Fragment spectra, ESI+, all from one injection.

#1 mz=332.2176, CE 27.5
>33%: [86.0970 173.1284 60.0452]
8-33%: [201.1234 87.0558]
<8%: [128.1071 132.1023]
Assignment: Fragment formulas: 201.1234 C9H17N2O3+, 173.1284 C8H17N2O2+, 128.1071 C7H14NO+, 87.0558 C3H7N2O+, 86.0970 C5H12N+, 60.0452 C2H6NO+. [M+H]+ of C15H29N3O5; a weak lead is Ser-Ile-Leu, CCC(C)C(NC(=O)C(N)CO)C(=O)NC(CC(C)C)C(=O)O or something close to it. Likely class: Carboxylic acids and derivatives.
Ranked candidates for C15H29N3O5 [M+H]+: Ser-Ile-Ile, CCC(C)C(NC(=O)C(NC(=O)C(N)CO)C(C)CC)C(=O)O (0.16); Ser-Ile-Leu, CCC(C)C(NC(=O)C(N)CO)C(=O)NC(CC(C)C)C(=O)O (0.10); Ser-Leu-Leu, CC(C)CC(NC(=O)C(CC(C)C)NC(=O)C(N)CO)C(=O)O (0.04); Ser-Leu-Ile, CCC(C)C(NC(=O)C(CC(C)C)NC(=O)C(N)CO)C(=O)O (0.04); something else (0.66)

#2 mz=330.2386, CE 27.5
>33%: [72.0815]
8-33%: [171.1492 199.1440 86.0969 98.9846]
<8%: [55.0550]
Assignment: Ion C16H32N3O4+, likely [M+H]+ of C16H31N3O4; structure open.
Ranked candidates for C16H31N3O4 [M+H]+: Val-Val-Leu, CC(C)CC(NC(=O)C(NC(=O)C(N)C(C)C)C(C)C)C(=O)O (0.29); Val-Val-Ile, CCC(C)C(NC(=O)C(NC(=O)C(N)C(C)C)C(C)C)C(=O)O (0.18); something else (0.53)

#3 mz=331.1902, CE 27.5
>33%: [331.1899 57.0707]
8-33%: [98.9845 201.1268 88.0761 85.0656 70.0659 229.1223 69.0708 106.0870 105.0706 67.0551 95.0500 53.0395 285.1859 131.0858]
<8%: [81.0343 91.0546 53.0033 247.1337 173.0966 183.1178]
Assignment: Low-mass fragments fit 131.0858 C10H11+, 91.0546 C7H7+, 88.0761 C4H10NO+. Formula: undetermined. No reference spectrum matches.

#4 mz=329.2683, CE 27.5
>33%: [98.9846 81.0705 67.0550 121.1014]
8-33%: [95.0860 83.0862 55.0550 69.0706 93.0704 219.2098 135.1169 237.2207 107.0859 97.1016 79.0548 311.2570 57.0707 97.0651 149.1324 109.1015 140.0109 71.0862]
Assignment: Mass differences fit H2O to 311.2570. Composition C19H37O4+; not identified further. Likely class: Glycerolipids.

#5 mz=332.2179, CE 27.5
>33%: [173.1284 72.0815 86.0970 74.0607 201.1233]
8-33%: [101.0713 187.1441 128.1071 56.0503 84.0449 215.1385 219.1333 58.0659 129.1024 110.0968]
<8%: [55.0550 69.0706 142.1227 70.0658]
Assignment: Ion C15H30N3O5+, likely [M+H]+ of C15H29N3O5; structure open.
Ranked candidates for C15H29N3O5 [M+H]+: Thr-Val-Leu, CC(C)CC(NC(=O)C(NC(=O)C(N)C(C)O)C(C)C)C(=O)O (0.20); Thr-Val-Ile, CCC(C)C(NC(=O)C(NC(=O)C(N)C(C)O)C(C)C)C(=O)O (0.14); something else (0.66)

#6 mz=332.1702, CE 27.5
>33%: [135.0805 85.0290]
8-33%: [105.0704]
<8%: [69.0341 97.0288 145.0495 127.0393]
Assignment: [M+NH4]+ of C15H22O7; a weak lead is COc1ccc(CCOC2OC(CO)C(O)C(O)C2O)cc1 or something close to it. Likely class: Organooxygen compounds.
Ranked candidates for C15H22O7 [M+NH4]+: COc1ccc(CCOC2OC(CO)C(O)C(O)C2O)cc1 (0.35); something else (0.65)

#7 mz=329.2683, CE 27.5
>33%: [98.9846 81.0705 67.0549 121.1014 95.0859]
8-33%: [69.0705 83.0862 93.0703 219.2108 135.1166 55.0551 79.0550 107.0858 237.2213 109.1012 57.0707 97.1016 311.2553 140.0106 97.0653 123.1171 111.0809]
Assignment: Composition C19H37O4+; not identified further. Likely class: Glycerolipids.

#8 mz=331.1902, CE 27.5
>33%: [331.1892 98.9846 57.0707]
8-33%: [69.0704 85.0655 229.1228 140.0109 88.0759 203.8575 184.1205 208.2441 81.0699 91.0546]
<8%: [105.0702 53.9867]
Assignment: Best ion formula, uncertain: C20H27O4+.

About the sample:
Organism listed for the study: Ginkgo biloba
Mass spectrometer: Q Exactive
Title: Reference metabolome of Ginkgo biloba, several tissues, redundant spectra removed
